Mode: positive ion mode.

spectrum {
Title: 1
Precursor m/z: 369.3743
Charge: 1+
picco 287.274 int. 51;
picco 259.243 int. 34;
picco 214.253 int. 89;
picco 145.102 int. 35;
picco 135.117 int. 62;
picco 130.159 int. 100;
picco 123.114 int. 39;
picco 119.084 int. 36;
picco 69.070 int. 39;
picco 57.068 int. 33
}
No confident match or formula. Retention time: 18.2 min.

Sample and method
Organism or sample type: Mus musculus
Mass spectrometer: 6545 Q-TOF LC/MS
Study design: Bronchoalveolar lavage fluid from mice with or without induced acute respiratory distress syndrome (ARDS) was profiled by untargeted metabolomics. ARDS mice were treated with engineered extracellular vesicles carrying IL10 or IL4, compared with LPS-only and sham groups and healthy controls.
This injection: material: bronchoalveolar lavage fluid; treatment: LPS-induced ARDS, no EV; extract: chloroform-methanol-water (1:3:1); health: ARDS model; latitude and longitude as deposited: 40.00 N, 83.02 W
Dataset: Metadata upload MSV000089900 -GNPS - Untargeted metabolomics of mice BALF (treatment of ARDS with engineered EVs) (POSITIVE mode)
